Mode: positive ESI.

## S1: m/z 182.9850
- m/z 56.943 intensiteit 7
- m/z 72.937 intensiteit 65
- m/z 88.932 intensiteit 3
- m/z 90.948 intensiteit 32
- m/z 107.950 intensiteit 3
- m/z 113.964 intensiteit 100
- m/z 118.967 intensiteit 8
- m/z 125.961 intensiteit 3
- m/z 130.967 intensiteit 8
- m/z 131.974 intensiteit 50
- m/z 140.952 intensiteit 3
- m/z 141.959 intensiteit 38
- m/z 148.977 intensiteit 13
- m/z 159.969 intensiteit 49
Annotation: Reads as inorganic or metal-containing ion. Estimated probability 0.80. tR 3 s.

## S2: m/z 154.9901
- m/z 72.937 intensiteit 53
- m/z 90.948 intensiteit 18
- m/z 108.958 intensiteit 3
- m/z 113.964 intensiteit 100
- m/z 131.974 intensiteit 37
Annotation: Reads as inorganic or metal-containing ion. Estimated probability 0.80. tR 3 s.

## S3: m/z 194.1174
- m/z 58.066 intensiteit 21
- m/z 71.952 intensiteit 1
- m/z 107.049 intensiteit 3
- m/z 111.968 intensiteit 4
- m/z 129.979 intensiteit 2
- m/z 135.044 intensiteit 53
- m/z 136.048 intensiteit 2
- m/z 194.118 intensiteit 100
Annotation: Tentatively (4-carboxyphenyl)methyl-trimethylazanium, C[N+](C)(C)Cc1ccc(C(=O)O)cc1 or a related isomer (C11H16NO2, [M]+). Estimated probability 0.52. tR 3 s.
Possible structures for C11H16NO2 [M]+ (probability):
  (4-carboxyphenyl)methyl-trimethylazanium, C[N+](C)(C)Cc1ccc(C(=O)O)cc1: 48%
  (3-carboxyphenyl)methyl-trimethylazanium, C[N+](C)(C)Cc1cccc(C(=O)O)c1: 6%
  not listed: 46%
Assigned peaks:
  58.066 C3H8N+
  107.049 C7H7O+
  135.044 C8H7O2+
  194.118 C11H16NO2+ precursor

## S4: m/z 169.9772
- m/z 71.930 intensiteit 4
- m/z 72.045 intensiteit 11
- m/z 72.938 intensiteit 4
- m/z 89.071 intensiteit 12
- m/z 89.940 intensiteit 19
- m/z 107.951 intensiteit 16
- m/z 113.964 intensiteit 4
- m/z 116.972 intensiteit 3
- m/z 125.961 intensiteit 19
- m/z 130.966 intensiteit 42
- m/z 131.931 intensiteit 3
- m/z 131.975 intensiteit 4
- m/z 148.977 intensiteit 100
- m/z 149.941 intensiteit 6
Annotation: Reads as inorganic or metal-containing ion. Estimated probability 0.80. tR 3 s.

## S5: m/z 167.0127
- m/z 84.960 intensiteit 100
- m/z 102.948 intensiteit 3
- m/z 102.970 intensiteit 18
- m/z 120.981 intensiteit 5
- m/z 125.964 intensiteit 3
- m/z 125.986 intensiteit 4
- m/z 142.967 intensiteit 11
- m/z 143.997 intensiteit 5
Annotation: Reads as inorganic or metal-containing ion. Estimated probability 0.80. tR 4 s.

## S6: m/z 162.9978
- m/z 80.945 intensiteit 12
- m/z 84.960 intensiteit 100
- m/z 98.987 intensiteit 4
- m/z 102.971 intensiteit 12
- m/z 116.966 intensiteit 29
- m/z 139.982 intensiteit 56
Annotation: Reads as inorganic or metal-containing ion. A better scan would help confirm this. Estimated probability 0.78. tR 5 s.

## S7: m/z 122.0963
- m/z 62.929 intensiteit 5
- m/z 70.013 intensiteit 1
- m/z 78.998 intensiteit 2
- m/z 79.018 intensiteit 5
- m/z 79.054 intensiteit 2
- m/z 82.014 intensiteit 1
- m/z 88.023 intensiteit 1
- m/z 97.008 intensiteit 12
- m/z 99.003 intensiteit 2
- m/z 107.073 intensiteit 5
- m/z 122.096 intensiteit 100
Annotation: Ion formula probably C8H12N+. tR 7 s.

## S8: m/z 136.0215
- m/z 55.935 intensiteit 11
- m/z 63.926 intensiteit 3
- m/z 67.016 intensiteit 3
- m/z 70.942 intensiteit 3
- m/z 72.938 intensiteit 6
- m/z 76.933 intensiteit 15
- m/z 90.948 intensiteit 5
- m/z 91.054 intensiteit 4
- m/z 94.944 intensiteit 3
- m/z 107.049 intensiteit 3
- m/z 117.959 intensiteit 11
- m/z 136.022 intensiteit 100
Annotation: Reads as inorganic or metal-containing ion. Estimated probability 0.80. tR 7 s.

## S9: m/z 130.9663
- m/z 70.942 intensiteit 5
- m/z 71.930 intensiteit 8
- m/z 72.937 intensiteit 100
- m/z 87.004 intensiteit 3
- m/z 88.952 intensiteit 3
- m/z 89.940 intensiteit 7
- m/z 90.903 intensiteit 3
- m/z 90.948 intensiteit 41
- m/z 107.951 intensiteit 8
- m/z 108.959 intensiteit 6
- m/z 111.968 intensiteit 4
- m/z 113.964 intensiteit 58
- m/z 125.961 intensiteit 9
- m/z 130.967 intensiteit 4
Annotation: Reads as inorganic or metal-containing ion. Estimated probability 0.80. tR 8 s.

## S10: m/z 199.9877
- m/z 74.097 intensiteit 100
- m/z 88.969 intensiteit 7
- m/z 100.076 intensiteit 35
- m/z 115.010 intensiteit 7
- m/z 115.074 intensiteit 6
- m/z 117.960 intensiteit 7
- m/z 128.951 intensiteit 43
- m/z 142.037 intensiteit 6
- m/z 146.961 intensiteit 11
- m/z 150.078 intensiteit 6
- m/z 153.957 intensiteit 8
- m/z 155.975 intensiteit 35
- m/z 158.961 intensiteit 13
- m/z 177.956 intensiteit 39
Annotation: Reads as inorganic or metal-containing ion. Estimated probability 0.80. tR 12 s.

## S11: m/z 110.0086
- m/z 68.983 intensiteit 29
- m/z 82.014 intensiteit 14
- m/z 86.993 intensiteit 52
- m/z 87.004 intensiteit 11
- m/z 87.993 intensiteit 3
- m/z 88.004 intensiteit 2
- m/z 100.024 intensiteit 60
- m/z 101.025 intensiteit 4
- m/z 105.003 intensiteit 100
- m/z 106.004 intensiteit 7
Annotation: Probably not a sample metabolite as such: magnesium adduct ion, MgC3H4NO2+. Estimated probability 0.96. tR 12 s.

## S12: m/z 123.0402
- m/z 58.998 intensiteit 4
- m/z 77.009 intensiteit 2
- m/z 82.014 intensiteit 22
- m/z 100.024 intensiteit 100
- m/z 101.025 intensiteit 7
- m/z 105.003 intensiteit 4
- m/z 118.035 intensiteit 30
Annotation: Probably not a sample metabolite as such: magnesium adduct ion, MgC4H7N2O+. Estimated probability 0.89. tR 13 s.

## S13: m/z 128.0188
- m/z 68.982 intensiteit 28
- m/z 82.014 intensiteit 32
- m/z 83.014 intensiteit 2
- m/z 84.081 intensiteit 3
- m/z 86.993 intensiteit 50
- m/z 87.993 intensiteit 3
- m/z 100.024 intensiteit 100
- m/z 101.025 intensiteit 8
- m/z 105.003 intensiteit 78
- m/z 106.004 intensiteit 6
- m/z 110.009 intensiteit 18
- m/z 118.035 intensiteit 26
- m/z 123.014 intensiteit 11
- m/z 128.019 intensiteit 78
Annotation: Probably not a sample metabolite as such: magnesium adduct ion, MgC3H6NO3+. Estimated probability 0.73. tR 13 s.

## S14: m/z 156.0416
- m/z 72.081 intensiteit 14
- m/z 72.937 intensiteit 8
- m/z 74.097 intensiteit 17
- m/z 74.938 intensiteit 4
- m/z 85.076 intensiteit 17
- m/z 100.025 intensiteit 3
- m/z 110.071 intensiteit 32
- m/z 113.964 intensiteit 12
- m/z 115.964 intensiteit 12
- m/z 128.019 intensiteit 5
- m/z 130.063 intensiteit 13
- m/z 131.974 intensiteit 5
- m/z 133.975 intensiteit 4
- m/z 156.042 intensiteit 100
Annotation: Reads as inorganic or metal-containing ion. A better scan would help confirm this. Estimated probability 0.77. tR 13 s.

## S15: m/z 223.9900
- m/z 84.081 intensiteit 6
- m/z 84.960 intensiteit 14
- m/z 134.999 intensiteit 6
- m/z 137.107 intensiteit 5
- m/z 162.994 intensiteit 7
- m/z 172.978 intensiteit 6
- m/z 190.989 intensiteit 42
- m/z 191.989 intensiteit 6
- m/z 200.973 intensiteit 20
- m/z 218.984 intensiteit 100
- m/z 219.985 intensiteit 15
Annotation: Reads as metal adduct ion. Estimated probability 0.58. tR 13 s.

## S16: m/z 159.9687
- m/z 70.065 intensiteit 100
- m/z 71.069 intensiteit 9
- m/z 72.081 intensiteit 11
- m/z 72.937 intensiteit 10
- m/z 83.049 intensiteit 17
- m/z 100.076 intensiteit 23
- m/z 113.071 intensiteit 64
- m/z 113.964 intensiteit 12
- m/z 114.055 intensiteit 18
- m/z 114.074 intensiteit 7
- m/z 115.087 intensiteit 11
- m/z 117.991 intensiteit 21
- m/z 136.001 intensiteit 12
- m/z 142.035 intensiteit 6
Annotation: Reads as inorganic or metal-containing ion. A better scan would help confirm this. Estimated probability 0.77. tR 13 s.

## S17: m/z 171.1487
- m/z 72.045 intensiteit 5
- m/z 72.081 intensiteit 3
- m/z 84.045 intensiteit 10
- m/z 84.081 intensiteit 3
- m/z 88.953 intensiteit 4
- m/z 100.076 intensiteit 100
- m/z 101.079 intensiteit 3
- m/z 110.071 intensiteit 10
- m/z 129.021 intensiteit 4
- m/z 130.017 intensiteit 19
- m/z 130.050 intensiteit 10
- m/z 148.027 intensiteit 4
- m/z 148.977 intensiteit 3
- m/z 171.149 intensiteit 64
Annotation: Composition C9H19N2O+; not identified further. A better scan would help confirm this. Estimated probability 0.96. tR 14 s.
Assigned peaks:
  72.045 C3H6NO+
  84.045 C4H6NO+
  100.076 C5H10NO+
  171.149 C9H19N2O+ precursor

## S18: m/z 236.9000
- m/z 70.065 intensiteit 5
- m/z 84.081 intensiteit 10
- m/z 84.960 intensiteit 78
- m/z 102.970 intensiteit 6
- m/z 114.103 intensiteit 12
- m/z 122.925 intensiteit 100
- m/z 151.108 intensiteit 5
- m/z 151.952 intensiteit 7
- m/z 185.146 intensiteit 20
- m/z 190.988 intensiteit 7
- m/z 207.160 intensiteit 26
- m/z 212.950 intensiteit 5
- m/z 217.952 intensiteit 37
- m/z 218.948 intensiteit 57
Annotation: Reads as inorganic or metal-containing ion. Estimated probability 0.65. tR 14 s.

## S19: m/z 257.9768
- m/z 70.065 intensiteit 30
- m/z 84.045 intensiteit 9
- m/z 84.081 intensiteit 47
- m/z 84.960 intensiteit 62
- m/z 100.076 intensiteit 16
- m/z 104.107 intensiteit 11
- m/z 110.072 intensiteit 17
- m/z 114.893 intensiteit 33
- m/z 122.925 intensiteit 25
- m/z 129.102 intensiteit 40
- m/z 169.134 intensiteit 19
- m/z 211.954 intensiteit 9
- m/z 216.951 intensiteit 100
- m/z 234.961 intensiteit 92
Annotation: Unknown. tR 14 s.

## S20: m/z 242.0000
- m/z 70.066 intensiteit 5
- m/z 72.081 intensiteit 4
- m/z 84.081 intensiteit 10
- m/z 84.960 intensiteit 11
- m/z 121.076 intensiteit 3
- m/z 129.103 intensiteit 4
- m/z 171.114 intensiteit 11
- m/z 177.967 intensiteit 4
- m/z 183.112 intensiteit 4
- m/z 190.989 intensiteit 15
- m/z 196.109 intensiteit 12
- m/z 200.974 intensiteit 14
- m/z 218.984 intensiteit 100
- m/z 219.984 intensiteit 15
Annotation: Reads as inorganic or metal-containing ion. Estimated probability 0.80. tR 14 s.

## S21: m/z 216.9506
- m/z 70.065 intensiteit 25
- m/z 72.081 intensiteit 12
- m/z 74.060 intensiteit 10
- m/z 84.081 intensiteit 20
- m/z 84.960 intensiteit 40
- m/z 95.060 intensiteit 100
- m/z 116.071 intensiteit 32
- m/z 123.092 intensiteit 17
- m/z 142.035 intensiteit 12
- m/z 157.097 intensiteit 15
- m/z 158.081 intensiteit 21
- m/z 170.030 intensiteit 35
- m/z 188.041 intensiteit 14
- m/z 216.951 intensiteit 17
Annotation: Reads as inorganic or metal-containing ion. A better scan would help confirm this. Estimated probability 0.78. tR 14 s.

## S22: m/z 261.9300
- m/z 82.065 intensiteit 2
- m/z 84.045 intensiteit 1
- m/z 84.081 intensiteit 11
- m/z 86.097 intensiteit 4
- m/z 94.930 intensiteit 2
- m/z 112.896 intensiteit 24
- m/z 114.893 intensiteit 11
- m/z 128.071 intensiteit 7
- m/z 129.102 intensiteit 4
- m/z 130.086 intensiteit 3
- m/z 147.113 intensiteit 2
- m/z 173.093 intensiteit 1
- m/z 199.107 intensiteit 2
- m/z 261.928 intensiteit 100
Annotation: Unknown. tR 15 s.

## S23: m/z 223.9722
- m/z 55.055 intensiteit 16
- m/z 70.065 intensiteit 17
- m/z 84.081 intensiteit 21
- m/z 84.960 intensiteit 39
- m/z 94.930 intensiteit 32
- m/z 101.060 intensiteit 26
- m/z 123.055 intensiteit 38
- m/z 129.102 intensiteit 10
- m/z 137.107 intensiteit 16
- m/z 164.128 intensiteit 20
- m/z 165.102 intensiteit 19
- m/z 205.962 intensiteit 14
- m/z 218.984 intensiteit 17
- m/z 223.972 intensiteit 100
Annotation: Neutral losses: H2O to 205.962, C5H7NO3 to 94.930. tR 16 s.

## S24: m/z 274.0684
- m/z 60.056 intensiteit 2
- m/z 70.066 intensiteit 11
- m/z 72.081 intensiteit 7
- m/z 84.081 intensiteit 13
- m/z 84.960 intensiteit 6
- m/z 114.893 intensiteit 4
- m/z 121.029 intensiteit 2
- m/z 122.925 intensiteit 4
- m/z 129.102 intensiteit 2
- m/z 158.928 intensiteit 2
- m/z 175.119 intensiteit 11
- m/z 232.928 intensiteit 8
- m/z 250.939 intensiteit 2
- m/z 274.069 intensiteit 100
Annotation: Ion formula probably C12H13NNaO5+. Another ion of the same compound would help confirm this. tR 16 s.

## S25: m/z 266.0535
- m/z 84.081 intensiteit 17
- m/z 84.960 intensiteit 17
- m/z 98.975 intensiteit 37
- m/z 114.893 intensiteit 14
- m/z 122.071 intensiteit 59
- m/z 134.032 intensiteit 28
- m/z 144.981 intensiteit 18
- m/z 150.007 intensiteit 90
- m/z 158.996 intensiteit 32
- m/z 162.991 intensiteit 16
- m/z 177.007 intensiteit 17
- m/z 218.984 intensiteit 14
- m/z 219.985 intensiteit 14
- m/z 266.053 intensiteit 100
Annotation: C9H13KN3O4+; most likely C9H13N3O4 as [M+K]+. No structure assigned. Estimated probability 0.82. tR 17 s.
Possible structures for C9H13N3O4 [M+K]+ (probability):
  Deoxycytidine, N=c1ccn(C2CC(O)C(CO)O2)c(O)n1: 27%
  not listed: 73%
Assigned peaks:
  84.081 C5H10N+
  122.071 C6H8N3+
  150.007 C4H5KN3O+
  158.996 C6H4KN2O+
  162.991 C5H4KN2O2+
  177.007 C6H6KN2O2+
  266.053 C9H13KN3O4+ precursor

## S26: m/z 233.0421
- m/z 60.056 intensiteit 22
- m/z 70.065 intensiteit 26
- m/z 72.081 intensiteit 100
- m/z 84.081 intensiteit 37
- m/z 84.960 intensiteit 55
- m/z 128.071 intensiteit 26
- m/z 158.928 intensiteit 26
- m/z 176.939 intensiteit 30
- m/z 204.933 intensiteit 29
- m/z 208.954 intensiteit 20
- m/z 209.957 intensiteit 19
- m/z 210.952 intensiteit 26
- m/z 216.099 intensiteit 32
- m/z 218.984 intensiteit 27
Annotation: Fragments with one fitting formula: 128.071 C6H10NO2+, 84.081 C5H10N+, 72.081 C4H10N+, 70.065 C4H8N+. tR 17 s.

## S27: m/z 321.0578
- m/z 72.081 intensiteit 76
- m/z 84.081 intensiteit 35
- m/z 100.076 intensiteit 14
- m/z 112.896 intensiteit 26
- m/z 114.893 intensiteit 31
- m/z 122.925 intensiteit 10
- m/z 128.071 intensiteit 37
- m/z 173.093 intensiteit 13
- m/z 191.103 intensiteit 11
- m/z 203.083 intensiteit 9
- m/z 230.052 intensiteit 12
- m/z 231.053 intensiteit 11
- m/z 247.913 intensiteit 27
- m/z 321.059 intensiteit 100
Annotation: Fragments with one fitting formula: 128.071 C6H10NO2+, 84.081 C5H10N+, 72.081 C4H10N+. tR 17 s.

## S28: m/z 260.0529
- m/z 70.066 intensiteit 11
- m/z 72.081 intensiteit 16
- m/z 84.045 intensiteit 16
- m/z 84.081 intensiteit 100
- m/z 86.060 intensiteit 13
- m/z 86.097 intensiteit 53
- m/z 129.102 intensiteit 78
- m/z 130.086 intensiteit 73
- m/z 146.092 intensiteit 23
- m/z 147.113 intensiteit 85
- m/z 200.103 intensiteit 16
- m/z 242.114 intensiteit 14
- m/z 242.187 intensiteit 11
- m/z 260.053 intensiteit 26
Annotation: Ion formula probably C11H11NNaO5+. Another ion of the same compound would help confirm this. Some main peaks are unassigned, so the spectrum may be mixed. tR 18 s.

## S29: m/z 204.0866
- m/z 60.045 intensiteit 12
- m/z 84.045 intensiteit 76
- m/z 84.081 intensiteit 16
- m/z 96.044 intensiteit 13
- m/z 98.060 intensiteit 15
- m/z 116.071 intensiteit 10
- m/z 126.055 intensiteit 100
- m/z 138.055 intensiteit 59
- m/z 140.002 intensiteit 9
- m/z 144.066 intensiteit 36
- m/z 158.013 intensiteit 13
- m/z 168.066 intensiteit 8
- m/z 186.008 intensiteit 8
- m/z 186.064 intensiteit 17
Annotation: [M+H-H2O]+ of C8H15NO6; probably N-acetylglucosamine, CC(=O)NC1C(O)OC(CO)C(O)C1O or a near isomer. Likely class: Organooxygen compounds. Estimated probability 0.75. tR 18 s.
Possible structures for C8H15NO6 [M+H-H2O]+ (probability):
  N-acetylglucosamine, CC(=O)NC1C(O)OC(CO)C(O)C1O: 44%
  N-Acetyl-D-Mannosamine, CC(=O)NC(C=O)C(O)C(O)C(O)CO: 5%
  not listed: 51%
Assigned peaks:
  60.045 C2H6NO+
  84.045 C4H6NO+
  84.081 C5H10N+
  96.044 C5H6NO+
  98.060 C5H8NO+
  116.071 C5H10NO2+
  126.055 C6H8NO2+
  138.055 C7H8NO2+
  144.066 C6H10NO3+
  168.066 C8H10NO3+

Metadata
Organism: Rattus norvegicus
MS platform: Q Exactive
Preparation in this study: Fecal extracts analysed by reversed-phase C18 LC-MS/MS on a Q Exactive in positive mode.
Sample: setting: normal light-dark cycle; material: feces; treatment: control diet
Dataset: ONR Primary - Rat - fecal
Tags: ONR, Stool, metabolomics, sleep, GNPS
MassIVE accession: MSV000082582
